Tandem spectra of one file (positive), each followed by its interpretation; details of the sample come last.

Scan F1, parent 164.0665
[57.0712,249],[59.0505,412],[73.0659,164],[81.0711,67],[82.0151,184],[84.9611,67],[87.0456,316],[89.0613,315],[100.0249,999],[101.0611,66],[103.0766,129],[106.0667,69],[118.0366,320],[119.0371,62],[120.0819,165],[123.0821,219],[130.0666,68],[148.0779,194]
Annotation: Reads as magnesium adduct ion (MgC6H10N3O+). This scan alone may not settle the call. RT = 3.1 min

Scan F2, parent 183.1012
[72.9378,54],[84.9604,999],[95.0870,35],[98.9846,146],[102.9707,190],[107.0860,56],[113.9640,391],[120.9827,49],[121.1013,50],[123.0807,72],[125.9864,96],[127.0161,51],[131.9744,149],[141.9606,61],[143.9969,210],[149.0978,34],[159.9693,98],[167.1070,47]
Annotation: Best ion formula, uncertain: C10H15O3+. This spectrum alone may not be enough to confirm it. Much of the strong signal is not assigned to this ion. RT = 3.1 min

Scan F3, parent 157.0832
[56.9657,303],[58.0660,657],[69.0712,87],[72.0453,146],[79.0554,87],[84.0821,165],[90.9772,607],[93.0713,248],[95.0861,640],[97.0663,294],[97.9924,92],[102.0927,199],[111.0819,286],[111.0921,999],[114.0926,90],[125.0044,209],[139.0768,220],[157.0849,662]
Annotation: By mass alone: 111.0921 C6H11N2+. RT = 3.1 min

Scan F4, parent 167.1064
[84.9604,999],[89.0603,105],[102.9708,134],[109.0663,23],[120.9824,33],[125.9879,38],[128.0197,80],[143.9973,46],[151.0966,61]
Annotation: Best ion formula, uncertain: C10H15O2+. May be an in-source fragment. Much of the strong signal is not assigned to this ion. RT = 3.1 min

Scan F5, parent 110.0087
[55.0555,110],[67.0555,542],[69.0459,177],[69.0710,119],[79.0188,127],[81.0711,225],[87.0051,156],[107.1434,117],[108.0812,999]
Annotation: Unassigned. RT = 3.1 min

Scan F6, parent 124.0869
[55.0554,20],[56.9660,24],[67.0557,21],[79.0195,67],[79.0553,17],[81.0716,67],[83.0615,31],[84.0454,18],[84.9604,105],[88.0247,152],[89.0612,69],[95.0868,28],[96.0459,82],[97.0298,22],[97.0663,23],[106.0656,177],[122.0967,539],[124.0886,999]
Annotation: By mass alone: 83.0615 C4H7N2+, 81.0716 C6H9+. RT = 3.1 min

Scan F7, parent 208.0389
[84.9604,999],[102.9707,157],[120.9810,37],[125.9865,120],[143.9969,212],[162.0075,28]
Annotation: Reads as calcium adduct ion (CaC7H10N3O2+). RT = 3.1 min

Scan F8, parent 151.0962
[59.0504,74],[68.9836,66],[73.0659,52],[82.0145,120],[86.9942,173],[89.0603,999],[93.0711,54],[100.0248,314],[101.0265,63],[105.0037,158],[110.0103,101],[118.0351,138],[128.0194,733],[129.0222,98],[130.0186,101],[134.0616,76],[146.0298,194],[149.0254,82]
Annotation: Likely Triethylene glycol, OCCOCCOCCO (C6H14O4, [M+H]+). Much of the strong signal is not assigned to this ion. RT = 3.1 min

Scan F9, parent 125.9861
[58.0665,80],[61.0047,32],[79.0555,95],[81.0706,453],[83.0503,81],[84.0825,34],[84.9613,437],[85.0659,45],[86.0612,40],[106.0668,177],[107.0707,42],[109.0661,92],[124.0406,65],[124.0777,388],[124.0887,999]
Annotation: Not annotated. RT = 3.2 min

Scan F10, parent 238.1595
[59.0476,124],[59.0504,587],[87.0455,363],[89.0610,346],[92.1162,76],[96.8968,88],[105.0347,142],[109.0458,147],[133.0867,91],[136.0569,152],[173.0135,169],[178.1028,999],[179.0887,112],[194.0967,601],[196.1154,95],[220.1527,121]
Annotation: By mass alone: 89.0610 C4H9O2+, 59.0504 C3H7O+. RT = 3.2 min

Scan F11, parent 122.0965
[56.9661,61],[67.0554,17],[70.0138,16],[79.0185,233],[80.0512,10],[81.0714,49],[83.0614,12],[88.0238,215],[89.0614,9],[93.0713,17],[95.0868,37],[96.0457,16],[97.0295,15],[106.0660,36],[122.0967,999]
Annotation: C8H12N+; most likely C8H11N as [M+H]+. No structure assigned. RT = 3.2 min

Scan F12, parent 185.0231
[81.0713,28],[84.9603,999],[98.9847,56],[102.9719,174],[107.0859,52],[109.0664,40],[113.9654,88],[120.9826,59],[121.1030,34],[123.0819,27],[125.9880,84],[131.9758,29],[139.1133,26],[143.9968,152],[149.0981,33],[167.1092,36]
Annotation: Reads as calcium adduct ion (CaC6H8N3Na+). RT = 3.2 min

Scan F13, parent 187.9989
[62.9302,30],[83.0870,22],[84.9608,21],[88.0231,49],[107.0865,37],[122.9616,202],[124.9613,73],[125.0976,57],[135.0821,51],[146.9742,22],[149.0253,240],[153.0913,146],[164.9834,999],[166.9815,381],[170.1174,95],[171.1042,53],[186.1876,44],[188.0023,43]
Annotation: Likely inorganic or metal-containing ion. RT = 3.2 min

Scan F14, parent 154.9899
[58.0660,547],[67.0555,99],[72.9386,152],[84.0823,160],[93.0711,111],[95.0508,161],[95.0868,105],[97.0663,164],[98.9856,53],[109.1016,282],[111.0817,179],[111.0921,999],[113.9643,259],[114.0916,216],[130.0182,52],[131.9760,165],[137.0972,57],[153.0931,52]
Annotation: No annotation. RT = 3.2 min

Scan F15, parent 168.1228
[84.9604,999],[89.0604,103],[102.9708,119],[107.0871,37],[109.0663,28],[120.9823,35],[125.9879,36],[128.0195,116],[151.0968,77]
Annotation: The ion is C6H18NO4+. Much of the strong signal is not assigned to this ion. RT = 3.2 min

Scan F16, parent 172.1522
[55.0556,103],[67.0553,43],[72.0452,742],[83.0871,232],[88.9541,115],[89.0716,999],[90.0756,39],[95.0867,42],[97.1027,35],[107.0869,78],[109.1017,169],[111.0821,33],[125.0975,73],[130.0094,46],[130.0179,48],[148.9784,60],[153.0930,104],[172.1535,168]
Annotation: C9H19N2O+; most likely C9H18N2O as [M+H]+. No structure assigned. What was isolated is the M+1 isotope of that ion. RT = 3.2 min

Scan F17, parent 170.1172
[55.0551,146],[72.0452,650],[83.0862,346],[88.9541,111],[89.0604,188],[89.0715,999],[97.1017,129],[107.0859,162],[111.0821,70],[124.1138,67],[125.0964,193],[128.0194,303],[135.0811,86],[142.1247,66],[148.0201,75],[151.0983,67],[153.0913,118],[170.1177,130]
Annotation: The ion is C9H16NO2+. RT = 3.2 min.
Peaks:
m/z 55.0551 C4H7+ (loss of C5H9NO2)
m/z 72.0452 C3H6NO+ (loss of C6H10O)
m/z 83.0862 C6H11+ (loss of C3H5NO2)
m/z 97.1017 C7H13+ (loss of C2H3NO2)
m/z 107.0859 C8H11+ (loss of CH5NO2)
m/z 111.0821 C7H11O+ (loss of C2H5NO)
m/z 124.1138 C8H14N+ (loss of CH2O2)
m/z 125.0964 C8H13O+ (loss of CH3NO)
m/z 135.0811 C9H11O+ (loss of H2O + NH3)
m/z 142.1247 C8H16NO+ (loss of CO)
m/z 153.0913 C9H13O2+ (loss of NH3)
m/z 170.1177 C9H16NO2+ (precursor)

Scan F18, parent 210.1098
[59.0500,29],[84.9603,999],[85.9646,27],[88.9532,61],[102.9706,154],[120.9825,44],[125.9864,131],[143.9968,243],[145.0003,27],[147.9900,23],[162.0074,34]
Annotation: Best ion formula, uncertain: C9H17NNaO3+. This ion alone may not settle the call. Much of the strong signal is not assigned to this ion. RT = 3.2 min

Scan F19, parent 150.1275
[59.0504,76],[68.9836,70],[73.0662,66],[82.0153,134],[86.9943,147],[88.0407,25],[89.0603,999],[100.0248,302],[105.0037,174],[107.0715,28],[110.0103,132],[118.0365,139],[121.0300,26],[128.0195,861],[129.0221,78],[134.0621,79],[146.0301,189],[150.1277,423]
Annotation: No annotation. RT = 3.2 min

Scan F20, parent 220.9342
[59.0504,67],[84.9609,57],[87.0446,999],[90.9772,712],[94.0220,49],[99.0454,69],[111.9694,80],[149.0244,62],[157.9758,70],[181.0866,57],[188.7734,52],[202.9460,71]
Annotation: No annotation. RT = 3.2 min

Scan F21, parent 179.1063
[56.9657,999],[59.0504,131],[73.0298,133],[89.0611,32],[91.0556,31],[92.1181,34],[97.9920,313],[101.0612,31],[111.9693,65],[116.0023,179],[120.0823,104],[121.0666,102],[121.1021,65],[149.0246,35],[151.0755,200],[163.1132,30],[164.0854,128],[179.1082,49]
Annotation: Precursor loses C2H4 to 151.0755. By mass alone: 121.1021 C9H13+, 120.0823 C8H10N+, 73.0298 C3H5O2+, 59.0504 C3H7O+. RT = 3.3 min

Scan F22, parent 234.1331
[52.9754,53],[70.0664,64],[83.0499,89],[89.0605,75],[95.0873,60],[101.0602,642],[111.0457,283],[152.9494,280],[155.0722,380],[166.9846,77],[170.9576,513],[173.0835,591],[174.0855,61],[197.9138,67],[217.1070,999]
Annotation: [M+NH4]+ of C10H16O5; best candidate, uncertain: Lactone G (AA-DEG), O=C1CCCCC(=O)OCCOCCO1. RT = 3.3 min.
Peaks:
m/z 83.0499 C5H7O+ (loss of C5H13NO4)
m/z 89.0605 C4H9O2+ (loss of C6H11NO3)
m/z 95.0873 C7H11+ (loss of C3H9NO5)
m/z 101.0602 C5H9O2+ (loss of C5H11NO3)
m/z 111.0457 C6H7O2+ (loss of C4H13NO3)
m/z 155.0722 C8H11O3+ (loss of C2H9NO2)
m/z 217.1070 C10H17O5+ (loss of NH3)
Structure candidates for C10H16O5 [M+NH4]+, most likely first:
0.63 Lactone G (AA-DEG), O=C1CCCCC(=O)OCCOCCO1
0.37 other

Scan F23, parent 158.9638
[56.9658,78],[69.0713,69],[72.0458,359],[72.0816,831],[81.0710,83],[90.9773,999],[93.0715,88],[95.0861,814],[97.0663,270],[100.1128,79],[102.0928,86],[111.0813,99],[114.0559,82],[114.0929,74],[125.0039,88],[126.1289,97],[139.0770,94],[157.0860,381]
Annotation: Unknown. RT = 3.3 min

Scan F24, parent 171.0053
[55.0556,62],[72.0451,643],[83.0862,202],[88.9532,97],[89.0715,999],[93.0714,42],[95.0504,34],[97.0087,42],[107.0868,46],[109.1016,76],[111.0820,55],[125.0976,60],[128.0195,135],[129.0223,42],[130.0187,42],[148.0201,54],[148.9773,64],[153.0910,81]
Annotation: Unknown. RT = 3.3 min

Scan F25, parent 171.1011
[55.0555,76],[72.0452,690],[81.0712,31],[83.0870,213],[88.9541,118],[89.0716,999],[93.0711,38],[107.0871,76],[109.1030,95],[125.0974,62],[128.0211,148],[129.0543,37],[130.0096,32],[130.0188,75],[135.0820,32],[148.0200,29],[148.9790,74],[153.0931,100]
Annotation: The ion is C9H15O3+. This ion alone may not settle the call. RT = 3.3 min

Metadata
Study organism: Law enforcement seizures, Powder
Extract: methanol
Material: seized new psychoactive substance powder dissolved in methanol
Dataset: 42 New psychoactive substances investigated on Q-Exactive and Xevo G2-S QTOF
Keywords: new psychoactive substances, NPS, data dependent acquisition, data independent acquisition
